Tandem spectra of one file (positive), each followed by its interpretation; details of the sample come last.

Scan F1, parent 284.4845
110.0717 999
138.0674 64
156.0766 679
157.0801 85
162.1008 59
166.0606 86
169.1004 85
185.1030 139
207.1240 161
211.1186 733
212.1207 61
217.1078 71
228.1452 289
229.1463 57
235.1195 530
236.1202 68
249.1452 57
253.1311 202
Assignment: No confident match or formula. RT 0.8 min.

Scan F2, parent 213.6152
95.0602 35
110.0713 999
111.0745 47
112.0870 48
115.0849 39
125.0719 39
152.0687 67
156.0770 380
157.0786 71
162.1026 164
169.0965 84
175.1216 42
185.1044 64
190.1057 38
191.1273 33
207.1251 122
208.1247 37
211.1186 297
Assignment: No confident match or formula. RT 0.8 min.

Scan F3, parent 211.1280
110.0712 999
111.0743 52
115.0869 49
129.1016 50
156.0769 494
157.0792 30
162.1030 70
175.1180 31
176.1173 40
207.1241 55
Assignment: Not annotated. RT 0.8 min.

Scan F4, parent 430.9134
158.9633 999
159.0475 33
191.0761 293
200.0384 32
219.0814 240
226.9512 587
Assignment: Reads as salt cluster ion (C6O6F9Na4+). RT 0.9 min.

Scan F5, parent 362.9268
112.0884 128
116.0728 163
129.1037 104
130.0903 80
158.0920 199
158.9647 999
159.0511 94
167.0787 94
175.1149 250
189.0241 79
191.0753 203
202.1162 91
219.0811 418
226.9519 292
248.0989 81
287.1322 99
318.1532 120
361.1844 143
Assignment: Reads as salt cluster ion (C5HO6F6Na4+). This scan alone may not settle the call. RT 0.9 min.

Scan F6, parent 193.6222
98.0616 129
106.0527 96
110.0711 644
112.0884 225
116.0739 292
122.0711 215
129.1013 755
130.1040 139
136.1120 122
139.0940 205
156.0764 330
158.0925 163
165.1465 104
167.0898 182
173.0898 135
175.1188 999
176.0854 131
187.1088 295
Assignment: No annotation. RT 1.0 min.

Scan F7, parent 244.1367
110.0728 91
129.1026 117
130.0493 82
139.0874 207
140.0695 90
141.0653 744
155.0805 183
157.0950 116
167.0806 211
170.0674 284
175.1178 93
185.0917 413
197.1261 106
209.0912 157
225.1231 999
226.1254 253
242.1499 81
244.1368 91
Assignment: Not annotated. RT 1.0 min.

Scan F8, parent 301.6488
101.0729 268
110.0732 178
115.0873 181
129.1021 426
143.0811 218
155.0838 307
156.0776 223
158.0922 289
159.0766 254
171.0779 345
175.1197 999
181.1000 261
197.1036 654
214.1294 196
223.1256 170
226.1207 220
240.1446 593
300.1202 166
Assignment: No confident match or formula. RT 1.0 min.

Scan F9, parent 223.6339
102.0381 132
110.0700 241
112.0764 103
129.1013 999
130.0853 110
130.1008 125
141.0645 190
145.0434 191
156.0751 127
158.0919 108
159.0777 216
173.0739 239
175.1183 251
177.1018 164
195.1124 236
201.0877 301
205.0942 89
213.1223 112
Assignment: Unknown. RT 1.0 min.

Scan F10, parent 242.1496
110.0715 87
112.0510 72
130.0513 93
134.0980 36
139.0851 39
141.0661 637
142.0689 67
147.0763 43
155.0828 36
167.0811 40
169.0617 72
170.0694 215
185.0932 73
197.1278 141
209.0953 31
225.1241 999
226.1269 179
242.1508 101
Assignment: Best ion formula, uncertain: C11H20N3O3+. The call may need more than this one scan. RT 1.0 min.

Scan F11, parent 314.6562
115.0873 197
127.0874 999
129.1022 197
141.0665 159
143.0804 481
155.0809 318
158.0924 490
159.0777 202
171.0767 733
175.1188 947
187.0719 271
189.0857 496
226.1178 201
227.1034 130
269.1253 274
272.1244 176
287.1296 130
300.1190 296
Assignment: Unknown. RT 1.0 min.

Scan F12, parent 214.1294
98.0608 179 C5H8NO+
109.0789 41
110.0714 340 C5H8N3+
112.0785 57
113.0355 45
127.0880 401
128.0882 60
129.1018 66 C6H13N2O+
136.0794 53
140.0814 65 C6H10N3O+
155.0817 999 C7H11N2O2+
156.0839 110
157.0982 43
162.0994 62
175.1191 59 C6H15N4O2+
181.1102 53
199.1098 64
214.1303 127 C8H16N5O2+ (precursor)
Assignment: Likely formula C8H15N5O2 ([M+H]+, ion C8H16N5O2+). This scan alone may not settle the call. RT 1.0 min.
Possible structures for C8H15N5O2 [M+H]+ (probability): 2-[3-[(2S)-3,6-dioxopiperazin-2-yl]propyl]guanidine, NC(N)=NCCCC1NC(=O)CNC1=O (0.10) | something else (0.90)

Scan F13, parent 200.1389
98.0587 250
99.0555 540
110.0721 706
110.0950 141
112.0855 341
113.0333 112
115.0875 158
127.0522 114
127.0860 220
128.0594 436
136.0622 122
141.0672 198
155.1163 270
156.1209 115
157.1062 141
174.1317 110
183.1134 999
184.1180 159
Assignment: Best ion formula, uncertain: C9H18N3O2+. RT 1.0 min.

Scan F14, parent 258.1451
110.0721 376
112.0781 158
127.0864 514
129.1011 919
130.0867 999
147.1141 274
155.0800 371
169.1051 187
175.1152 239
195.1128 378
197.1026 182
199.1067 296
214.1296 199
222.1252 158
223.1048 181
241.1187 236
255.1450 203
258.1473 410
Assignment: Losses from the precursor: NH3 to 241.1187, 2 H2O to 222.1252. Fragments with one fitting formula: 127.0864 C6H11N2O+. RT 1.0 min.

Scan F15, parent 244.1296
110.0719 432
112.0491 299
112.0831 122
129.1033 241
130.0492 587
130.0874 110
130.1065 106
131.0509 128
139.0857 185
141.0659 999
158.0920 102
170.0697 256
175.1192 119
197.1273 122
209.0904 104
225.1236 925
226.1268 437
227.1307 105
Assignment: Best ion formula, uncertain: C10H18N3O4+. RT 1.0 min.

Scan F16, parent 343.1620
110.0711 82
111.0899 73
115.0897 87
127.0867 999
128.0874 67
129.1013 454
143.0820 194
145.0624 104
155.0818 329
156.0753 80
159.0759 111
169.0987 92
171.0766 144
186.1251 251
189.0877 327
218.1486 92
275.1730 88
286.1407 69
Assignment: Fragments with one fitting formula: 159.0759 C6H11N2O3+, 127.0867 C6H11N2O+, 110.0711 C5H8N3+. RT 1.1 min.

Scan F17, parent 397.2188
110.0711 671 C5H8N3+
129.1020 47 C6H13N2O+
130.0489 100 C5H8NO3+
138.0653 45 C6H8N3O+
147.0765 119 C5H11N2O3+
156.0754 38
176.0816 63 C9H10N3O+
178.1328 662 C10H16N3+
179.1364 58
184.0736 39
206.1260 68
221.1033 195 C10H13N4O2+
223.1545 999
224.1579 130
249.0991 108 C13H15NO4+•
251.1496 198 C12H19N4O2+
260.1584 38
397.2188 62 C17H29N6O5+ (precursor)
Assignment: Tentatively CC(C)CC(NC(=O)C(N)Cc1cnc[nH]1)C(=O)NC(CCC(N)=O)C(=O)O or a related isomer (C17H28N6O5, [M+H]+). Class: Polypeptides. RT 1.1 min.
Possible structures for C17H28N6O5 [M+H]+ (probability): CC(C)CC(NC(=O)C(N)Cc1cnc[nH]1)C(=O)NC(CCC(N)=O)C(=O)O (0.10) | CCC(C)C(NC(=O)C(N)Cc1cnc[nH]1)C(=O)NC(CCC(N)=O)C(=O)O (0.04) | something else (0.86)

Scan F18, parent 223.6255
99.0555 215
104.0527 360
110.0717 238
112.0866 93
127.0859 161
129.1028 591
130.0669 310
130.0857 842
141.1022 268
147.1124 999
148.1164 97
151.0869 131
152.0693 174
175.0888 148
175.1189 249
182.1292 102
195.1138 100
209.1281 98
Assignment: Unknown. RT 1.1 min.

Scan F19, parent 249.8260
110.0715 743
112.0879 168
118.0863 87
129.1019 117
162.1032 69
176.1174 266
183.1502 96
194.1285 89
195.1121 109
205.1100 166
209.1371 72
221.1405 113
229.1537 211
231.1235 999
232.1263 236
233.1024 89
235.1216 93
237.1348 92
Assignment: Unassigned. RT 1.1 min.

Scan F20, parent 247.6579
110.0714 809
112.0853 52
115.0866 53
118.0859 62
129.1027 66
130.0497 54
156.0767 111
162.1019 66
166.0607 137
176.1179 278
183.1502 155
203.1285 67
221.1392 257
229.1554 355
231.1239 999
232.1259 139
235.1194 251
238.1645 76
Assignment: Unknown. RT 1.1 min.

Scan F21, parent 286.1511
110.0707 273 C5H8N3+
112.0864 207 C5H10N3+
115.0873 246 C5H11N2O+
116.0712 682 C5H10NO2+
127.0860 172 C6H11N2O+
129.1030 174
130.0970 148 C5H12N3O+
154.0623 257 C8H10O3+•
158.0915 386 C6H12N3O2+
175.1193 651 C6H15N4O2+
181.0957 483 C7H11N5O+•
183.1148 139
209.0904 250 C8H11N5O2+•
227.1030 999 C10H15N2O4+
252.0959 306
255.1431 161
269.1259 263
286.1502 949 C11H20N5O4+ (precursor)
Assignment: Likely formula C11H19N5O4 ([M+H]+, ion C11H20N5O4+). Class: Carboxylic acids and derivatives. RT 1.1 min.
Possible structures for C11H19N5O4 [M+H]+ (probability): NC(N)=NCCCC(NC(=O)C1CCC(=O)N1)C(=O)O (0.20) | something else (0.80)

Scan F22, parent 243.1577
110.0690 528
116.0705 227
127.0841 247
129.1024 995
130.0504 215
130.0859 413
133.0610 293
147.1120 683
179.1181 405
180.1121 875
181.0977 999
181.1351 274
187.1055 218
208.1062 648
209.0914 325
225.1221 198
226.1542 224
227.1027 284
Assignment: Not annotated. RT 1.2 min.

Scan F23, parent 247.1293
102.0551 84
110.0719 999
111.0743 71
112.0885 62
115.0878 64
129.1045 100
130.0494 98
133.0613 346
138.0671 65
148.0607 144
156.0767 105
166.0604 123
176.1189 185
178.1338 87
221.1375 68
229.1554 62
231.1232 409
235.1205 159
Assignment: Fragments with one fitting formula: 130.0494 C5H8NO3+, 102.0551 C4H8NO2+. RT 1.2 min.

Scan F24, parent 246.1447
110.0713 999 C5H8N3+
111.0743 78
112.0869 180 C5H10N3+
114.0559 118
116.0705 102 C5H10NO2+
118.0873 71
127.0885 105
129.1032 100
130.0499 155 C5H8NO3+
130.0944 82
133.0604 310 C4H9N2O3+
138.0631 86
148.0651 109
166.0615 88 C7H8N3O2+
178.1327 154
209.0961 117
231.1253 316
235.1158 139
Assignment: Likely formula C10H19N3O4 ([M+H]+, ion C10H20N3O4+). This scan alone may not settle the call. RT 1.2 min.

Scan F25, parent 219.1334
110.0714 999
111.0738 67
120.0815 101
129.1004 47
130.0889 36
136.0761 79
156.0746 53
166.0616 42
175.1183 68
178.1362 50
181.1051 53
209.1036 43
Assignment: Best ion formula, uncertain: C9H19N2O4+. May be an in-source fragment. RT 1.2 min.

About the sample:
Instrument: maXis
Preparation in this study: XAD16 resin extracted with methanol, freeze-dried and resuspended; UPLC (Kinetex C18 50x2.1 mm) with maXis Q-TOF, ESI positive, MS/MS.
Medium: BHI with XAD16
Method: C18 reversed phase, maXis Q-TOF, ESI positive
Extract: methanol-water (4:1)
Run type: medium control
Project: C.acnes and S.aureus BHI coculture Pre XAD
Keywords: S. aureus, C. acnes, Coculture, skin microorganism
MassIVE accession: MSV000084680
